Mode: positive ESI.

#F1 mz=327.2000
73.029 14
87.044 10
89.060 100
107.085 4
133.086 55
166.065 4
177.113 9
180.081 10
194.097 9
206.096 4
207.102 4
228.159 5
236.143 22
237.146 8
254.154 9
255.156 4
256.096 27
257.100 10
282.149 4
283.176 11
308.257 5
[M+H]+ of C14H30O8: heptaethylene glycol, OCCOCCOCCOCCOCCOCCOCCO. Likely class: Organooxygen compounds. A better scan would help confirm this. RT = 2.7 min.
Fragment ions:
  73.029: C3H5O2+
  87.044: C4H7O2+
  89.060: C4H9O2+
  107.085: C8H11+
  133.086: C6H13O3+
  177.113: C8H17O4+
  283.176: C12H27O7+ (C2H4O lost)
Chance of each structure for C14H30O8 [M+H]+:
  heptaethylene glycol, OCCOCCOCCOCCOCCOCCOCCO: 92%
  not listed: 8%

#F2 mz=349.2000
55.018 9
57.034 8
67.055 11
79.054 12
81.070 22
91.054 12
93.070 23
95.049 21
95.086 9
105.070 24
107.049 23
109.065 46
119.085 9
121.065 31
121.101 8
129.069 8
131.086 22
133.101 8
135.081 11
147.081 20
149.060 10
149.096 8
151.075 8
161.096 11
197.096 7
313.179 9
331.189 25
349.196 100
Precursor loses H2O to 331.189, 2 H2O to 313.179. Small ions: 135.081 C9H11O+, 133.101 C10H13+, 131.086 C10H11+, 129.069 C10H9+, 121.101 C9H13+, 121.065 C8H9O+, 119.085 C9H11+, 109.065 C7H9O+, 107.049 C7H7O+, 105.070 C8H9+, 95.086 C7H11+, 95.049 C6H7O+, 93.070 C7H9+, 91.054 C7H7+, 81.070 C6H9+, 79.054 C6H7+, 67.055 C5H7+, 57.034 C3H5O+, 55.018 C3H3O+. Often a marker: 91.054 (benzyl or tropylium); isomers are possible. RT = 2.7 min

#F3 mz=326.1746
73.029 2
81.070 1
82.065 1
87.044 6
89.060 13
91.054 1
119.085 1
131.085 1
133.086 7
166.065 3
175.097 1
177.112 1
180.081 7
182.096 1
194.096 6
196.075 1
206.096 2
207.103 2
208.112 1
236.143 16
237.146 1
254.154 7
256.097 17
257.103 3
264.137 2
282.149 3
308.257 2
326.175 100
Best ion formula, uncertain: C20H24NO3+. RT = 2.7 min.
Fragment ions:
  73.029: C3H5O2+
  81.070: C6H9+
  82.065: C5H8N+
  87.044: C4H7O2+
  91.054: C7H7+
  119.085: C9H11+
  166.065: C12H8N+
  180.081: C13H10N+
  182.096: C13H12N+
  194.096: C14H12N+
  206.096: C15H12N+
  208.112: C15H14N+
  236.143: C17H18N+ (C3H6O3 lost)
  254.154: C17H20NO+ (C3H4O2 lost)
  256.097: C15H14NO3+ (C5H10 lost)
  264.137: C18H18NO+ (C2H6O2 lost)
  282.149: C18H20NO2+ (C2H4O lost)
  326.175: C20H24NO3+ (precursor)

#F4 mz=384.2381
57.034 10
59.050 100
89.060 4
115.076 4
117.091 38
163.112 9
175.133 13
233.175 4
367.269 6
Candidate ion formulas, none certain: C20H34NO6+, score 0.51. If right, neutral C20H30O6, [M+NH4]+. Assuming C20H34NO6+: assigned ions: 175.133 C9H19O3+, 163.112 C11H15O+, 117.091 C6H13O2+, 89.060 C4H9O2+, 59.050 C3H7O+, 57.034 C3H5O+. RT = 2.7 min

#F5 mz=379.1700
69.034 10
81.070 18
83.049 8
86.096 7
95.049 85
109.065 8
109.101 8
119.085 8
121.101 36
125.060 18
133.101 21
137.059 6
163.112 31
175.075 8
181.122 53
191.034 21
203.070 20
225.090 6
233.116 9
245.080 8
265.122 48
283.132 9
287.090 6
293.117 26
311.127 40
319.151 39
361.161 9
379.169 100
Precursor loses H2O to 361.161. Small ions: 163.112 C11H15O+, 133.101 C10H13+, 125.060 C7H9O2+, 121.101 C9H13+, 119.085 C9H11+, 109.101 C8H13+, 109.065 C7H9O+, 95.049 C6H7O+, 86.096 C5H12N+, 83.049 C5H7O+, 81.070 C6H9+, 69.034 C4H5O+. RT = 2.6 min

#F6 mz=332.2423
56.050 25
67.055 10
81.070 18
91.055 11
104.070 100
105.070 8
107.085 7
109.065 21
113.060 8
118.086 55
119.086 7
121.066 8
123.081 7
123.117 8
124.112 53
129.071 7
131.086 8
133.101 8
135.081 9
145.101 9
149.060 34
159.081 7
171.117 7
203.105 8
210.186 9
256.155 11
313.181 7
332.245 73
Best ion formula, uncertain: C17H34NO5+. RT = 2.7 min.
Fragment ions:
  56.050: C3H6N+
  67.055: C5H7+
  81.070: C6H9+
  91.055: C7H7+
  104.070: C4H10NO2+
  105.070: C8H9+
  107.085: C8H11+
  109.065: C7H9O+
  113.060: C6H9O2+
  118.086: C5H12NO2+
  119.086: C9H11+
  121.066: C8H9O+
  123.081: C8H11O+
  123.117: C9H15+
  124.112: C8H14N+
  129.071: C10H9+
  131.086: C10H11+
  133.101: C10H13+
  135.081: C9H11O+
  145.101: C11H13+
  149.060: C9H9O2+
  159.081: C11H11O+
  171.117: C13H15+
  210.186: C13H24NO+
  332.245: C17H34NO5+ (precursor)

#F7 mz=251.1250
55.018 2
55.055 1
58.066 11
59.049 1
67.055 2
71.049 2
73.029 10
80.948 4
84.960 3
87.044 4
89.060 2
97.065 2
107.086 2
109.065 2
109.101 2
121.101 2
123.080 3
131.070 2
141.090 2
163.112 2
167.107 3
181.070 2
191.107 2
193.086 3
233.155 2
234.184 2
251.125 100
Ion C12H20NaO4+, likely [M+Na]+ of C12H20O4; structure open. A better scan would help confirm this. RT = 2.7 min.
Fragment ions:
  55.018: C3H3O+
  55.055: C4H7+
  59.049: C3H7O+
  67.055: C5H7+
  71.049: C4H7O+
  73.029: C3H5O2+
  87.044: C4H7O2+
  89.060: C4H9O2+
  97.065: C6H9O+
  107.086: C8H11+
  109.065: C7H9O+
  109.101: C8H13+
  121.101: C9H13+
  123.080: C8H11O+
  131.070: C6H11O3+
  141.090: C8H13O2+
  163.112: C11H15O+ (CH5NaO3 lost)
  167.107: C10H15O2+ (C2H5NaO2 lost)
  191.107: C12H15O2+ (H5NaO2 lost)
  251.125: C12H20NaO4+ (precursor)

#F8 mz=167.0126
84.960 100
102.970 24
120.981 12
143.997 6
Likely inorganic or metal-containing ion. RT = 2.6 min

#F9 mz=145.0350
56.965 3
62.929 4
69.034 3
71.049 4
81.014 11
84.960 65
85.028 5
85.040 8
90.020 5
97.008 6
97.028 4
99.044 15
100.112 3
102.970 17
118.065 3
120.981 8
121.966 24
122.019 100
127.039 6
Small ions: 99.044 C5H7O2+. RT = 2.6 min

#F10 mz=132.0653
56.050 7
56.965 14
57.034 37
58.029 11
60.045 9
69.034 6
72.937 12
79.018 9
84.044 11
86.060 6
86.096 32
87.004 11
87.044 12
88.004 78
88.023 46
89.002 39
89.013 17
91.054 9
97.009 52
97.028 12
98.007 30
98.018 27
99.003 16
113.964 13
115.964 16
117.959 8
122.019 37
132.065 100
Best ion formula, uncertain: C5H10NO3+. The call may need more than this one scan. Some main peaks are unassigned, so the spectrum may be mixed. RT = 2.7 min

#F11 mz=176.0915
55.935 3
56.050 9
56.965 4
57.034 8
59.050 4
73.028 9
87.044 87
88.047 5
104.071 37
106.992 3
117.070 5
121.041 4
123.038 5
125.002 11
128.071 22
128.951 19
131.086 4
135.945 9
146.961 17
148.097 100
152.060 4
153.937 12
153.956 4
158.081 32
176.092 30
Best ion formula, uncertain: C7H14NO4+. RT = 2.6 min.
Fragment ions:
  56.050: C3H6N+
  57.034: C3H5O+
  73.028: C3H5O2+
  87.044: C4H7O2+ (C3H7NO2 lost)
  104.071: C4H10NO2+ (C3H4O2 lost)
  128.071: C6H10NO2+ (CH4O2 lost)
  148.097: C6H14NO3+ (CO lost)
  158.081: C7H12NO3+ (H2O lost)
  176.092: C7H14NO4+ (precursor)

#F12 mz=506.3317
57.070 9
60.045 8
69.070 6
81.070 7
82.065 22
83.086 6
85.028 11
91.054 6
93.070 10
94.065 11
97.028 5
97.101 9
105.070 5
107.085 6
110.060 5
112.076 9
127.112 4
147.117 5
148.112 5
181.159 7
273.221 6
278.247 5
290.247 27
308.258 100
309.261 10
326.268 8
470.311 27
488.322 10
Ion C25H48NO9+, likely [M+H]+ of C25H47NO9; structure open. RT = 2.6 min.
Fragment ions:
  57.070: C4H9+
  60.045: C2H6NO+
  69.070: C5H9+
  81.070: C6H9+
  82.065: C5H8N+
  83.086: C6H11+
  85.028: C4H5O2+
  91.054: C7H7+
  93.070: C7H9+
  94.065: C6H8N+
  97.028: C5H5O2+
  97.101: C7H13+
  105.070: C8H9+
  107.085: C8H11+
  110.060: C6H8NO+
  112.076: C6H10NO+
  127.112: C8H15O+
  147.117: C11H15+
  148.112: C10H14N+
  181.159: C12H21O+
  273.221: C19H29O+
  278.247: C18H32NO+
  308.258: C19H34NO2+
  326.268: C19H36NO3+
  470.311: C25H44NO7+ (2 H2O lost)
  488.322: C25H46NO8+ (H2O lost)

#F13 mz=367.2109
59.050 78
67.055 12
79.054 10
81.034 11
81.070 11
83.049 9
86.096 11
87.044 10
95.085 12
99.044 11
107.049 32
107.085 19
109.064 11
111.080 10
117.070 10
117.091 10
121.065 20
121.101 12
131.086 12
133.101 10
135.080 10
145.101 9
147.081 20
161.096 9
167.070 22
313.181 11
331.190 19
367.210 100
Precursor loses 2 H2O to 331.190, 3 H2O to 313.181. Small ions: 145.101 C11H13+, 135.080 C9H11O+, 133.101 C10H13+, 131.086 C10H11+, 121.101 C9H13+, 121.065 C8H9O+, 117.091 C6H13O2+, 117.070 C9H9+, 107.085 C8H11+, 107.049 C7H7O+, 99.044 C5H7O2+, 95.085 C7H11+, 87.044 C4H7O2+, 86.096 C5H12N+, 83.049 C5H7O+, 81.070 C6H9+, 81.034 C5H5O+, 79.054 C6H7+, 67.055 C5H7+, 59.050 C3H7O+. RT = 2.7 min

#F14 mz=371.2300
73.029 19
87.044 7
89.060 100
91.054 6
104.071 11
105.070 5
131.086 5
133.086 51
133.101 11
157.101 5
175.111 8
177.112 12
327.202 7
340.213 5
Small ions: 157.101 C12H13+, 133.101 C10H13+, 133.086 C6H13O3+, 131.086 C10H11+, 104.071 C4H10NO2+, 91.054 C7H7+, 89.060 C4H9O2+, 87.044 C4H7O2+, 73.029 C3H5O2+. Often a marker: 133.086 (polyethylene glycol unit), 89.060 (polyethylene glycol unit); isomers are possible. RT = 2.6 min

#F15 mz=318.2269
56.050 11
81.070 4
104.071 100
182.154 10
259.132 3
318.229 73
Best ion formula, uncertain: C16H32NO5+. RT = 2.7 min.
Fragment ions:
  56.050: C3H6N+
  81.070: C6H9+
  104.071: C4H10NO2+
  182.154: C11H20NO+
  318.229: C16H32NO5+ (precursor)

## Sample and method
Source given for the study: environmental samples
Instrument: Q Exactive
Preparation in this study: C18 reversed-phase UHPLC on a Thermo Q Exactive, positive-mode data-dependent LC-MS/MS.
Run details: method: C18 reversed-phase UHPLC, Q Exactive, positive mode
Project: EMP 500 Metabolomics
